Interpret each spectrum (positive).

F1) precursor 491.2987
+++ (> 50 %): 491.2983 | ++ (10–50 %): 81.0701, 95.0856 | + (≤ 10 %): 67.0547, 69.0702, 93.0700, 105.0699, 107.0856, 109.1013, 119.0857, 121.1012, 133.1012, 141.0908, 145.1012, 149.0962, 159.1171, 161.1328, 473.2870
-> Neutral losses: H2O to 473.2870. Ranked ion formulas (unconfirmed): C28H43O7+ 0.84. Assuming C28H43O7+: fragment formulas: 473.2870 C28H41O6+, 161.1328 C12H17+, 159.1171 C12H15+, 149.0962 C10H13O+, 145.1012 C11H13+, 141.0908 C8H13O2+, 119.0857 C9H11+, 109.1013 C8H13+, 107.0856 C8H11+, 105.0699 C8H9+, 95.0856 C7H11+, 93.0700 C7H9+, 81.0701 C6H9+, 69.0702 C5H9+, 67.0547 C5H7+. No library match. Observed at 4.4 min.

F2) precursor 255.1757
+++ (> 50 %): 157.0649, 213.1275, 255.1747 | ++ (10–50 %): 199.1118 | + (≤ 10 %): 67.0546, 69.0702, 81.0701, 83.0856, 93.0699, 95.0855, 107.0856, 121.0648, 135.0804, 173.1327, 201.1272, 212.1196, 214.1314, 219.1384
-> Likely formula C18H22O ([M+H]+, ion C18H23O+). (p = 0.85). Observed at 4.5 min.
Peak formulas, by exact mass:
- 81.0701 C6H9+
- 95.0855 C7H11+
- 135.0804 C9H11O+
- 157.0649 C11H9O+ loss of C7H14
- 173.1327 C13H17+ loss of C5H6O
- 199.1118 C14H15O+ loss of C4H8
- 213.1275 C15H17O+ loss of C3H6
- 255.1747 precursor

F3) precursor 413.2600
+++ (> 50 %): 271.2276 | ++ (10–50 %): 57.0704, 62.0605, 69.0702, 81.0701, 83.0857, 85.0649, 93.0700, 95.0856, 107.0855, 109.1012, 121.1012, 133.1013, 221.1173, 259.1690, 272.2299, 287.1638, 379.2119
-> By mass alone: 109.1012 C8H13+, 107.0855 C8H11+, 95.0856 C7H11+, 93.0700 C7H9+, 83.0857 C6H11+, 81.0701 C6H9+, 69.0702 C5H9+, 62.0605 C2H8NO+, 57.0704 C4H9+. No confident formula. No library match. Observed at 4.5 min.

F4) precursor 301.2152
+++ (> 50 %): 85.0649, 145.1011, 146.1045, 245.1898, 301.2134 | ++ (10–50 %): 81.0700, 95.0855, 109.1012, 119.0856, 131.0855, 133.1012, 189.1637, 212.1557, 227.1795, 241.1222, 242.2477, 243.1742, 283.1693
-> Ranked ion formulas (unconfirmed): C20H29O2+ 0.80. Assuming C20H29O2+: fragment formulas: 245.1898 C17H25O+, 243.1742 C17H23O+, 227.1795 C17H23+, 189.1637 C14H21+, 145.1011 C11H13+, 131.0855 C10H11+, 119.0856 C9H11+, 109.1012 C8H13+, 95.0855 C7H11+, 85.0649 C5H9O+, 81.0700 C6H9+. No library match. Observed at 4.6 min.

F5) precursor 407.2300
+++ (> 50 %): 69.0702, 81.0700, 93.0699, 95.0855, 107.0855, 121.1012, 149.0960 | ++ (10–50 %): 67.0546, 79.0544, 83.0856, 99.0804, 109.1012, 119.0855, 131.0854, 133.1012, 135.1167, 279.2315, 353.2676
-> By mass alone: 131.0854 C10H11+, 119.0855 C9H11+, 109.1012 C8H13+, 107.0855 C8H11+, 95.0855 C7H11+, 93.0699 C7H9+, 83.0856 C6H11+, 81.0700 C6H9+, 79.0544 C6H7+, 69.0702 C5H9+, 67.0546 C5H7+. No confident formula. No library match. Observed at 4.6 min.

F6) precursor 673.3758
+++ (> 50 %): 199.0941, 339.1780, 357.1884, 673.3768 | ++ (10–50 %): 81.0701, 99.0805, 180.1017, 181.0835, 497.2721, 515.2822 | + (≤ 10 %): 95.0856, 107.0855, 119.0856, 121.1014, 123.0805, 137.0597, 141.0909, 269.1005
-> Tentative composition C32H58NaO13+. (p = 0.59). Observed at 4.6 min.
Candidates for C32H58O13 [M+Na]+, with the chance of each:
- CCCCCCCCCC(=O)OCC1OC(OC2OC(COC(=O)CCCCCCCCC)C(O)C(O)C2O)C(O)C(O)C1O 0.34
- CCCCCCCCCC(=O)OCC1OC(OC2(CO)OC(CO)C(O)C2OC(=O)CCCCCCCCC)C(O)C(O)C1O 0.05
- CCCCCCCCCC(=O)OCC1OC(OC2(CO)OC(COC(=O)CCCCCCCCC)C(O)C2O)C(O)C(O)C1O 0.05
- none of these 0.56
Peak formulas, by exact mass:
- 81.0701 C6H9+
- 95.0856 C7H11+
- 99.0805 C6H11O+
- 107.0855 C8H11+
- 119.0856 C9H11+
- 123.0805 C8H11O+
- 137.0597 C8H9O2+
- 141.0909 C8H13O2+
- 181.0835 C8H14NaO3+
- 199.0941 C8H16NaO4+
- 357.1884 C16H30NaO7+
- 497.2721 C24H42NaO9+
- 673.3768 precursor

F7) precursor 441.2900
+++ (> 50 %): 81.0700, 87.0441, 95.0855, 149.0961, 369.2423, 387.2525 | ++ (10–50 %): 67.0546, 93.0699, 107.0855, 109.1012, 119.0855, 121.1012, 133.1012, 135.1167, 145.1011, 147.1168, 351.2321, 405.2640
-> By mass alone: 147.1168 C11H15+, 145.1011 C11H13+, 119.0855 C9H11+, 109.1012 C8H13+, 107.0855 C8H11+, 95.0855 C7H11+, 93.0699 C7H9+, 87.0441 C4H7O2+, 81.0700 C6H9+, 67.0546 C5H7+. No confident formula. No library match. Observed at 4.7 min.

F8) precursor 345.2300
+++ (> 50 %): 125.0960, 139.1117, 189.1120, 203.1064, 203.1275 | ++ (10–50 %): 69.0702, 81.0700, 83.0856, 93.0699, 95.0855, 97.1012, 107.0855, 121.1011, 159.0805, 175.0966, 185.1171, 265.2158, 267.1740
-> By mass alone: 107.0855 C8H11+, 97.1012 C7H13+, 95.0855 C7H11+, 93.0699 C7H9+, 83.0856 C6H11+, 81.0700 C6H9+, 69.0702 C5H9+. No confident formula. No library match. Observed at 4.7 min.

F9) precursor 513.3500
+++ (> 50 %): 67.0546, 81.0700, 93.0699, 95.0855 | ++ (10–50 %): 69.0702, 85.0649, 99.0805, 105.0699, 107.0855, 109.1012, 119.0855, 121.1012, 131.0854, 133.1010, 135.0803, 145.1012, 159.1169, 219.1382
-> By mass alone: 159.1169 C12H15+, 145.1012 C11H13+, 131.0854 C10H11+, 119.0855 C9H11+, 109.1012 C8H13+, 107.0855 C8H11+, 105.0699 C8H9+, 95.0855 C7H11+, 93.0699 C7H9+, 81.0700 C6H9+, 69.0702 C5H9+, 67.0546 C5H7+. No confident formula. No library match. Observed at 4.7 min.

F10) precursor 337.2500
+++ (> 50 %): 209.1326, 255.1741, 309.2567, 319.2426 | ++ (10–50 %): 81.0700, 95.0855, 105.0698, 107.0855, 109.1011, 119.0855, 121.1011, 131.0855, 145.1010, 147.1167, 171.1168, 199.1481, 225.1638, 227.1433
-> Neutral losses: CO to 309.2567. Ranked ion formulas (unconfirmed): C24H33O+ 0.79. Assuming C24H33O+: peaks explained: 319.2426 C24H31+, 309.2567 C23H33+, 255.1741 C18H23O+, 227.1433 C16H19O+, 225.1638 C17H21+, 209.1326 C16H17+, 199.1481 C15H19+, 171.1168 C13H15+, 147.1167 C11H15+, 145.1010 C11H13+, 131.0855 C10H11+, 119.0855 C9H11+, 109.1011 C8H13+, 107.0855 C8H11+, 105.0698 C8H9+, 95.0855 C7H11+, 81.0700 C6H9+. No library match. Observed at 4.7 min.

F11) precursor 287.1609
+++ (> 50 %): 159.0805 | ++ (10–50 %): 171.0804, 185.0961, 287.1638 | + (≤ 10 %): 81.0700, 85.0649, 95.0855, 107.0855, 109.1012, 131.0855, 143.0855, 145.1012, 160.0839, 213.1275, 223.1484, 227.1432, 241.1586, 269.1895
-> Tentative composition C18H23O3+. (p = 0.80). Observed at 4.8 min.
Peak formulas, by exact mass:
- 85.0649 C5H9O+
- 145.1012 C11H13+
- 159.0805 C11H11O+
- 171.0804 C12H11O+
- 185.0961 C13H13O+
- 241.1586 C17H21O+ loss of CH2O2
- 287.1638 precursor

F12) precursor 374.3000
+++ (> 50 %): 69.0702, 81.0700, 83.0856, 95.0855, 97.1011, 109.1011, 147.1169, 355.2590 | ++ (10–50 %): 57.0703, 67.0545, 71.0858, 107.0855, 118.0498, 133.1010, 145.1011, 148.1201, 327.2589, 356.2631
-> By mass alone: 147.1169 C11H15+, 145.1011 C11H13+, 118.0498 C4H8NO3+, 109.1011 C8H13+, 107.0855 C8H11+, 97.1011 C7H13+, 95.0855 C7H11+, 83.0856 C6H11+, 81.0700 C6H9+, 71.0858 C5H11+, 69.0702 C5H9+, 67.0545 C5H7+, 57.0703 C4H9+. No confident formula. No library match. Observed at 4.8 min.

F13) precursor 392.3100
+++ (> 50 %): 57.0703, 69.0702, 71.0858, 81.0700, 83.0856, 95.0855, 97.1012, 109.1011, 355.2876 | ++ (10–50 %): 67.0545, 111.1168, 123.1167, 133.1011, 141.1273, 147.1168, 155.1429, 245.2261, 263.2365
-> By mass alone: 147.1168 C11H15+, 123.1167 C9H15+, 111.1168 C8H15+, 109.1011 C8H13+, 97.1012 C7H13+, 95.0855 C7H11+, 83.0856 C6H11+, 81.0700 C6H9+, 71.0858 C5H11+, 69.0702 C5H9+, 67.0545 C5H7+, 57.0703 C4H9+. Ranked ion formulas (unconfirmed): C19H42N3O5+ 0.09. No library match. Observed at 4.9 min.

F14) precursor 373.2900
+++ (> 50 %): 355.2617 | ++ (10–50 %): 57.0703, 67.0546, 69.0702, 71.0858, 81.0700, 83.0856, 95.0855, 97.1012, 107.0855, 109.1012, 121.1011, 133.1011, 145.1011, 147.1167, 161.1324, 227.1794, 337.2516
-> By mass alone: 161.1324 C12H17+, 147.1167 C11H15+, 145.1011 C11H13+, 109.1012 C8H13+, 107.0855 C8H11+, 97.1012 C7H13+, 95.0855 C7H11+, 83.0856 C6H11+, 81.0700 C6H9+, 71.0858 C5H11+, 69.0702 C5H9+, 67.0546 C5H7+, 57.0703 C4H9+. No confident formula. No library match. Observed at 4.9 min.

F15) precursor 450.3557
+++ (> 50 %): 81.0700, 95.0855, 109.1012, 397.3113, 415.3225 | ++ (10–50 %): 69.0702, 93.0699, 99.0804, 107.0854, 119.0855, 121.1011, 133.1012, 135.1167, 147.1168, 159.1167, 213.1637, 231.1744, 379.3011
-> Tentative composition C27H48NO4+. (p = 0.50). Observed at 4.9 min.
Peak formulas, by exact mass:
- 69.0702 C5H9+
- 81.0700 C6H9+
- 93.0699 C7H9+
- 95.0855 C7H11+
- 99.0804 C6H11O+
- 107.0854 C8H11+
- 109.1012 C8H13+
- 119.0855 C9H11+
- 147.1168 C11H15+
- 159.1167 C12H15+
- 213.1637 C16H21+
- 231.1744 C16H23O+
- 379.3011 C27H39O+ loss of H9NO3
- 397.3113 C27H41O2+ loss of 2 H2O + NH3
- 415.3225 C27H43O3+ loss of H2O + NH3

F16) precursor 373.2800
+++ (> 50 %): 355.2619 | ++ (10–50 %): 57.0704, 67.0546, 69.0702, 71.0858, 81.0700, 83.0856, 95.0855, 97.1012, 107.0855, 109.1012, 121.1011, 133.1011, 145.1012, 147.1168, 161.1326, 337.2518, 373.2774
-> By mass alone: 161.1326 C12H17+, 147.1168 C11H15+, 145.1012 C11H13+, 109.1012 C8H13+, 107.0855 C8H11+, 97.1012 C7H13+, 95.0855 C7H11+, 83.0856 C6H11+, 81.0700 C6H9+, 71.0858 C5H11+, 69.0702 C5H9+, 67.0546 C5H7+, 57.0704 C4H9+. No confident formula. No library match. Observed at 4.9 min.

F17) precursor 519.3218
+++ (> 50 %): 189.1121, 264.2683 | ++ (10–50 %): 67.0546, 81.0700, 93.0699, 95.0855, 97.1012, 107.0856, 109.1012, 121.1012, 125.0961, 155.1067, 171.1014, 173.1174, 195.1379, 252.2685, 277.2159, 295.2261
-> By mass alone: 109.1012 C8H13+, 107.0856 C8H11+, 97.1012 C7H13+, 95.0855 C7H11+, 93.0699 C7H9+, 81.0700 C6H9+, 67.0546 C5H7+. Ranked ion formulas (unconfirmed): C32H43N2O4+ 0.15. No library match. Observed at 4.9 min.

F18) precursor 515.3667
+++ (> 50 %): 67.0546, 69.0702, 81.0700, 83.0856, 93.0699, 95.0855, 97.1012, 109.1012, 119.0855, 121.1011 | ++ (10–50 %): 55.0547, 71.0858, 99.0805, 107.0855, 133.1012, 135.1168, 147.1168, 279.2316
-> Tentative composition C30H52NaO5+. Another ion of the same compound would help confirm this. (p = 0.52). Observed at 4.9 min.
Peak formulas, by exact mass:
- 55.0547 C4H7+
- 67.0546 C5H7+
- 69.0702 C5H9+
- 71.0858 C5H11+
- 81.0700 C6H9+
- 83.0856 C6H11+
- 93.0699 C7H9+
- 95.0855 C7H11+
- 97.1012 C7H13+
- 99.0805 C6H11O+
- 107.0855 C8H11+
- 109.1012 C8H13+
- 119.0855 C9H11+
- 147.1168 C11H15+
- 279.2316 C18H31O2+

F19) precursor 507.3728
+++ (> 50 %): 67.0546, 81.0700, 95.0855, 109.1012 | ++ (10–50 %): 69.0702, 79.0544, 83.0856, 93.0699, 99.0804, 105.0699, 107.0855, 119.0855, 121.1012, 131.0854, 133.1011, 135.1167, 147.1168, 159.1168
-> By mass alone: 159.1168 C12H15+, 147.1168 C11H15+, 131.0854 C10H11+, 119.0855 C9H11+, 109.1012 C8H13+, 107.0855 C8H11+, 105.0699 C8H9+, 95.0855 C7H11+, 93.0699 C7H9+, 83.0856 C6H11+, 81.0700 C6H9+, 79.0544 C6H7+, 69.0702 C5H9+, 67.0546 C5H7+. No confident formula. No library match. Observed at 5.0 min.

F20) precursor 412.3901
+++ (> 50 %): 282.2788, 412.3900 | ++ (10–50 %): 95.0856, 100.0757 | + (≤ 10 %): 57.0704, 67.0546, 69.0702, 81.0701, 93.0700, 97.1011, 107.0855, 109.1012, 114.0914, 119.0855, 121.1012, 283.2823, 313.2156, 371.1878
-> Tentative composition C24H50N3O2+. (p = 0.58). Observed at 5.0 min.
Peak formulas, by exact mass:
- 57.0704 C4H9+
- 67.0546 C5H7+
- 69.0702 C5H9+
- 81.0701 C6H9+
- 93.0700 C7H9+
- 95.0856 C7H11+
- 97.1011 C7H13+
- 100.0757 C5H10NO+
- 107.0855 C8H11+
- 109.1012 C8H13+
- 114.0914 C6H12NO+
- 119.0855 C9H11+
- 282.2788 C18H36NO+
- 412.3900 precursor

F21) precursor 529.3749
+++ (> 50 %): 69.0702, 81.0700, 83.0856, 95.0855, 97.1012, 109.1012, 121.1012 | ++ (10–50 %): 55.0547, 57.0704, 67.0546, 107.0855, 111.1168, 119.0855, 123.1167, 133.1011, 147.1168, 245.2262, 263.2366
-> By mass alone: 147.1168 C11H15+, 123.1167 C9H15+, 119.0855 C9H11+, 111.1168 C8H15+, 109.1012 C8H13+, 107.0855 C8H11+, 97.1012 C7H13+, 95.0855 C7H11+, 83.0856 C6H11+, 81.0700 C6H9+, 69.0702 C5H9+, 67.0546 C5H7+, 57.0704 C4H9+, 55.0547 C4H7+. Ranked ion formulas (unconfirmed): C29H53O8+ 0.32. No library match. Observed at 5.0 min.

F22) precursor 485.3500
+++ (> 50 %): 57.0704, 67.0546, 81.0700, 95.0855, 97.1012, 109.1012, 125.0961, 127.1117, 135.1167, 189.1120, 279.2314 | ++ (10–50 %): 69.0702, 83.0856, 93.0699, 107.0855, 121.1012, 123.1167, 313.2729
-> By mass alone: 123.1167 C9H15+, 109.1012 C8H13+, 107.0855 C8H11+, 97.1012 C7H13+, 95.0855 C7H11+, 93.0699 C7H9+, 83.0856 C6H11+, 81.0700 C6H9+, 69.0702 C5H9+, 67.0546 C5H7+, 57.0704 C4H9+. Ranked ion formulas (unconfirmed): C27H49O7+ 0.18. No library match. Observed at 5.0 min.

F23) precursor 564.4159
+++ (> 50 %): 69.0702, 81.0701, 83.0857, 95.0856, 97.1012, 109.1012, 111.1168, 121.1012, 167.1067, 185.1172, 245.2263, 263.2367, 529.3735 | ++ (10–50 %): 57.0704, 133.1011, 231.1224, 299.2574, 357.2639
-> By mass alone: 111.1168 C8H15+, 109.1012 C8H13+, 97.1012 C7H13+, 95.0856 C7H11+, 83.0857 C6H11+, 81.0701 C6H9+, 69.0702 C5H9+, 57.0704 C4H9+. No confident formula. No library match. Observed at 5.1 min.

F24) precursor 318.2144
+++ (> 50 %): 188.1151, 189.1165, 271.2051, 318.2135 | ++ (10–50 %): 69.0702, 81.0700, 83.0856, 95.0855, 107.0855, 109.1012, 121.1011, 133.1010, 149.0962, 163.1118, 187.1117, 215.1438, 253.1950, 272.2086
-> Tentative composition C20H29O3+. The selected precursor is its M+1 isotope peak. (p = 0.84). Observed at 5.1 min.

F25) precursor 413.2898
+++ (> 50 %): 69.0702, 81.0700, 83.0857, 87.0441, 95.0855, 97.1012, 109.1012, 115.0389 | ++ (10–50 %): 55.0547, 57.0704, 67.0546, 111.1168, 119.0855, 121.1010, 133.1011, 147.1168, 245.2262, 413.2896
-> By mass alone: 147.1168 C11H15+, 119.0855 C9H11+, 115.0389 C5H7O3+, 111.1168 C8H15+, 109.1012 C8H13+, 97.1012 C7H13+, 95.0855 C7H11+, 87.0441 C4H7O2+, 83.0857 C6H11+, 81.0700 C6H9+, 69.0702 C5H9+, 67.0546 C5H7+, 57.0704 C4H9+, 55.0547 C4H7+. No confident formula. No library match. Observed at 5.1 min.

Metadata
Source: Homo sapiens
Acquired on: Q Exactive
Study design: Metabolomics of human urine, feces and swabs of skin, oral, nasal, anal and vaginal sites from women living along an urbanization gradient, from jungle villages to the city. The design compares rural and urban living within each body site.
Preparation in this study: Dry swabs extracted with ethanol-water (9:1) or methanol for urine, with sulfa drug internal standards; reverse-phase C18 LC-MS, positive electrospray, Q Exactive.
This injection: material: feces; clinical group: healthy; extract: ethanol-water (9:1); method: C18 positive ESI, Q Exactive
Data set: Amerindians UrbanizationGradient
Keywords: feces, urine, skin, urban
